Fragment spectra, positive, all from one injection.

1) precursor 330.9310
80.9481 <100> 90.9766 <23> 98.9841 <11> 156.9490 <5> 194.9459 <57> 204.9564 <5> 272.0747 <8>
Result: Reads as inorganic or metal-containing ion. Confidence 0.80. Elutes at 0.6 min.

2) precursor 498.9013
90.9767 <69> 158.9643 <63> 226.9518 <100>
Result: Likely salt cluster ion: C7H3O10F6Na6+. Confidence 0.96. Elutes at 0.6 min.

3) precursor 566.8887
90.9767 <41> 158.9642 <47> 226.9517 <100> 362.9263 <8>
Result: Reads as inorganic or metal-containing ion. Confidence 0.80. Elutes at 0.6 min.

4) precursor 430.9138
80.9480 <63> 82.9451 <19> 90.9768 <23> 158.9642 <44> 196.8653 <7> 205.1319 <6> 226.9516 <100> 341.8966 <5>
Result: Reads as inorganic or metal-containing ion. Confidence 0.80. Elutes at 0.6 min.

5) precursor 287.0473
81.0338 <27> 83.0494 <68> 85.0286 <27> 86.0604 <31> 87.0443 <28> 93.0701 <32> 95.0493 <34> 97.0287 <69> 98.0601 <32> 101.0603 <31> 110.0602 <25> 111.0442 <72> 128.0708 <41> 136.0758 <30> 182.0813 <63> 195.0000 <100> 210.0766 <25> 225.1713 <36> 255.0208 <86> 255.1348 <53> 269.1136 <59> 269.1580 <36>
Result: Neutral losses: CH4O to 255.0208. Fragments with one fitting formula: 97.0287 C5H5O2+, 95.0493 C6H7O+, 87.0443 C4H7O2+, 86.0604 C4H8NO+, 85.0286 C4H5O2+, 83.0494 C5H7O+, 81.0338 C5H5O+. Elutes at 0.7 min.

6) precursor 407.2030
86.0602 <9>(C4H8NO+) 97.0284 <10>(C5H5O2+) 110.0602 <8>(C6H8NO+) 114.0548 <10>(C5H8NO2+) 128.0707 <12>(C6H10NO2+) 137.0598 <11>(C8H9O2+) 154.0858 <8>(C8H12NO2+) 172.0970 <24>(C8H14NO3+) 173.0600 <7>(C11H9O2+) 179.0705 <8>(C10H11O3+) 187.0750 <8>(C12H11O2+) 232.0977 <10> 244.1174 <15>(C11H18NO5+) 258.1339 <10>(C12H20NO5+) 267.1342 <10> 285.1439 <11>(C13H21N2O5+) 286.1299 <12> 303.1552 <41>(C13H23N2O6+) 321.1659 <89>(C13H25N2O7+ (loss of C4H6O2)) 371.1812 <14>(C17H27N2O7+ (loss of 2 H2O)) 389.1925 <100>(C17H29N2O8+ (loss of H2O)) 407.2018 <62>(C17H31N2O9+ (precursor))
Result: Best ion formula, uncertain: C17H31N2O9+. This scan alone may not settle the call. Confidence 0.66. Elutes at 0.7 min.

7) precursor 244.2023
100.1121 <74>(C6H14N+) 114.0914 <3>(C6H12NO+) 117.1387 <4>(C6H17N2+) 128.0707 <3>(C6H10NO2+) 209.1651 <25>(C12H21N2O+ (loss of H2O + NH3)) 227.1756 <23>(C12H23N2O2+ (loss of NH3)) 244.2022 <100>(C12H26N3O2+ (precursor))
Result: Tentatively N'-(6-aminohexyl)hexanediamide, NCCCCCCNC(=O)CCCCC(N)=O (C12H25N3O2, [M+H]+). Confidence 0.52. Elutes at 0.7 min.
Structure candidates for C12H25N3O2 [M+H]+, most likely first: N'-(6-aminohexyl)hexanediamide, NCCCCCCNC(=O)CCCCC(N)=O, p=0.52 | other, p=0.48

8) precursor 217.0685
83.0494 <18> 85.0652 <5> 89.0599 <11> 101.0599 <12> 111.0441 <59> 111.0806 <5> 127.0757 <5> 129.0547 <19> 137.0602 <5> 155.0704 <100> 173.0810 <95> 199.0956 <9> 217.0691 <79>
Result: Best ion formula, uncertain: C7H14NaO6+. This scan alone may not settle the call. Elutes at 0.7 min.

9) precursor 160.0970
96.0445 <4>(C5H6NO+ (loss of C2H8O2)) 100.0394 <45>(C4H6NO2+ (loss of C3H8O)) 103.0390 <7>(C4H7O3+ (loss of C3H7N)) 113.9638 <34> 114.0549 <4>(C5H8NO2+ (loss of C2H6O)) 114.0913 <4>(C6H12NO+ (loss of CH2O2)) 118.0499 <100>(C4H8NO3+ (loss of C3H6)) 131.9743 <13> 142.0500 <28> 160.0971 <14>(C7H14NO3+ (precursor))
Result: Ion C7H14NO3+, likely [M+H]+ of C7H13NO3; structure open. Confidence 0.86. Elutes at 0.9 min.

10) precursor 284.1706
83.0494 <28>(C5H7O+) 85.0285 <37>(C4H5O2+) 87.0440 <40>(C4H7O2+) 89.0596 <45>(C4H9O2+) 97.0285 <100>(C5H5O2+) 99.0436 <28>(C5H7O2+) 107.0702 <58>(C4H11O3+) 113.0232 <25>(C5H5O3+) 125.0597 <26>(C7H9O2+) 127.0388 <58>(C6H7O3+) 129.0544 <35>(C6H9O3+) 139.0389 <56>(C7H7O3+) 153.0544 <32>(C8H9O3+) 155.0643 <28> 159.0652 <31> 169.0500 <30> 171.0653 <39>(C8H11O4+) 199.0599 <71> 213.0753 <31> 231.0869 <27> 266.1093 <25> 266.1373 <31>
Result: Best ion formula, uncertain: C11H26NO7+. Another ion of the same compound would help confirm this. Confidence 0.68. Elutes at 0.9 min.

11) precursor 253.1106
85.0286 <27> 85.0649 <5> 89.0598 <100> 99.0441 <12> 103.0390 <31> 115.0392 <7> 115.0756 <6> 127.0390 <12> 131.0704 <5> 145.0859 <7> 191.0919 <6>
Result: Ranked ion formulas (unconfirmed): C10H21O5S+ (93% of fragment height). Top candidate: [M+H]+ of C10H20O5S. Under C10H21O5S+: main product ions: 191.0919 C8H15O5+, 145.0859 C7H13O3+, 131.0704 C6H11O3+, 127.0390 C6H7O3+, 115.0756 C6H11O2+, 115.0392 C5H7O3+, 103.0390 C4H7O3+, 99.0441 C5H7O2+, 89.0598 C4H9O2+, 85.0649 C5H9O+, 85.0286 C4H5O2+. Elutes at 0.9 min.

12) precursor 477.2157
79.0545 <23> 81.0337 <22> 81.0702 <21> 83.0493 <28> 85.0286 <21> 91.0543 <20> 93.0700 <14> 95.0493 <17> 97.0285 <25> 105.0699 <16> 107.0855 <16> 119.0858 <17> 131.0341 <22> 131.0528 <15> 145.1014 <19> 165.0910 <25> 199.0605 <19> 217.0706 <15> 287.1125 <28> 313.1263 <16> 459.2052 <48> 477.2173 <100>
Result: Neutral losses: H2O to 459.2052. Fragments with one fitting formula: 145.1014 C11H13+, 131.0341 C5H7O4+, 119.0858 C9H11+, 107.0855 C8H11+, 105.0699 C8H9+, 97.0285 C5H5O2+, 95.0493 C6H7O+, 93.0700 C7H9+, 91.0543 C7H7+, 85.0286 C4H5O2+, 83.0493 C5H7O+, 81.0702 C6H9+, 81.0337 C5H5O+, 79.0545 C6H7+. Often a marker: 91.0543 (benzyl or tropylium); isomers are possible. Ranked ion formulas (unconfirmed): C22H37O9S+ (100% of fragment height). Elutes at 0.9 min.

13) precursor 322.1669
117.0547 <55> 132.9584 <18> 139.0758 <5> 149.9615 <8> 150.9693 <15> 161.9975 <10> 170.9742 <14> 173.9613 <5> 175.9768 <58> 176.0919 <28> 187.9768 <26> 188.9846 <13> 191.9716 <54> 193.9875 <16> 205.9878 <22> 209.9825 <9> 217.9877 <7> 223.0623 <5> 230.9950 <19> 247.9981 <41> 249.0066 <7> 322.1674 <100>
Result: Fragments with one fitting formula: 139.0758 C8H11O2+, 117.0547 C5H9O3+. Elutes at 0.9 min.

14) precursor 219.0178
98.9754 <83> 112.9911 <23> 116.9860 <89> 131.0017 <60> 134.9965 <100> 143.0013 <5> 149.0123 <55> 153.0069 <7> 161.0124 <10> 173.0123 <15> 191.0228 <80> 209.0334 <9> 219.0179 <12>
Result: Likely calcium adduct ion: CaC6H11O6+. Confidence 0.94. Elutes at 1.0 min.

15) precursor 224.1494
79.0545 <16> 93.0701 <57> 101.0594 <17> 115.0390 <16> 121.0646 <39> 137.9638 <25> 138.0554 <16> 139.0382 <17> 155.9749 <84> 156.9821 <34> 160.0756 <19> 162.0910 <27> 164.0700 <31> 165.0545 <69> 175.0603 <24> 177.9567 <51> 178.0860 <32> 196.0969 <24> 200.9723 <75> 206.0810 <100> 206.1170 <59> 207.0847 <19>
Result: Best ion formula, uncertain: C9H22NO5+. Another ion of the same compound would help confirm this. Elutes at 1.0 min.

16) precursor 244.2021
100.1122 <84>(C6H14N+) 117.1387 <5>(C6H17N2+) 128.0707 <4>(C6H10NO2+) 209.1651 <29>(C12H21N2O+ (loss of H2O + NH3)) 227.1757 <22>(C12H23N2O2+ (loss of NH3)) 244.2022 <100>(C12H26N3O2+ (precursor))
Result: Tentatively N'-(6-aminohexyl)hexanediamide, NCCCCCCNC(=O)CCCCC(N)=O (C12H25N3O2, [M+H]+). Confidence 0.52. Elutes at 1.1 min.
Structure candidates for C12H25N3O2 [M+H]+, most likely first: N'-(6-aminohexyl)hexanediamide, NCCCCCCNC(=O)CCCCC(N)=O, p=0.52 | other, p=0.48

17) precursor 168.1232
89.0598 <100>(C4H9O2+ (loss of C2H9NO2)) 107.0704 <6>(C4H11O3+ (loss of C2H7NO)) 133.0860 <14>(C6H13O3+ (loss of H2O + NH3)) 151.0966 <56>(C6H15O4+ (loss of NH3))
Result: [M+NH4]+ of C6H14O4, probably Triethylene glycol, OCCOCCOCCO. Confidence 0.81. Elutes at 1.1 min.
Structure candidates for C6H14O4 [M+NH4]+, most likely first: Triethylene glycol, OCCOCCOCCO, p=0.81 | other, p=0.19

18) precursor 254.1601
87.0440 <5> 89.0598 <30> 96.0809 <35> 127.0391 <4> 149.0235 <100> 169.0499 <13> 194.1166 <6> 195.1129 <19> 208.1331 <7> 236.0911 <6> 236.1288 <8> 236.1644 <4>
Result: Best ion formula, uncertain: C11H20N5O2+. This scan alone may not settle the call. Elutes at 1.1 min.

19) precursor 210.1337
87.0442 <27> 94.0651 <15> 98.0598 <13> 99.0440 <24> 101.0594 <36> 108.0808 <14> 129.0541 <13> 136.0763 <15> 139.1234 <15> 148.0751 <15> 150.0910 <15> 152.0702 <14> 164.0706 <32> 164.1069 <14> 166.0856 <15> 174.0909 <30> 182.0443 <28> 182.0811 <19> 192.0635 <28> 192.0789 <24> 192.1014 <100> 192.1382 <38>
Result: Best ion formula, uncertain: C8H20NO5+. The call may need more than this one scan. Elutes at 1.1 min.

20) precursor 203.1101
81.0700 <7>(C6H9+) 95.0856 <15>(C7H11+) 97.0649 <12>(C6H9O+) 99.0441 <100>(C5H7O2+) 123.0805 <12>(C8H11O+ (loss of C2H8OS)) 141.0910 <43>(C8H13O2+ (loss of C2H6S)) 203.1092 <33>(C10H19O2S+ (precursor))
Result: Best ion formula, uncertain: C10H19O2S+. Confidence 0.82. Elutes at 1.1 min.

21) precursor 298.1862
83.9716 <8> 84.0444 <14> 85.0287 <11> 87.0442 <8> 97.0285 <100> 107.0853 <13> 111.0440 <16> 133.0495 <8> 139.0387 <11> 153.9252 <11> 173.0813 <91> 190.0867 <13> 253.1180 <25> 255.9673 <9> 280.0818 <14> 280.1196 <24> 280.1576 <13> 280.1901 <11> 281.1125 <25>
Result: Fragments with one fitting formula: 97.0285 C5H5O2+, 87.0442 C4H7O2+, 85.0287 C4H5O2+, 84.0444 C4H6NO+. Ranked ion formulas (unconfirmed): C12H28NO7+ (41% of fragment height). Elutes at 1.1 min.

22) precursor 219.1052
85.0650 <82>(C5H9O+) 135.0475 <21>(C5H11O2S+ (loss of C5H8O)) 172.9431 <4> 190.9532 <3> 219.1043 <100>(C10H19O3S+ (precursor))
Result: Best ion formula, uncertain: C10H19O3S+. The call may need more than this one scan. Confidence 0.61. Elutes at 1.4 min.

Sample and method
Source given for the study: environmental samples
MS platform: Q Exactive
Study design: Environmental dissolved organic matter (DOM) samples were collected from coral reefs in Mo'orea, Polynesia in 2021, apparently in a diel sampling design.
Material: reef water dissolved organic matter
Setting: coral reef
Project: Moorea2021 Diel PearlJam Recharge
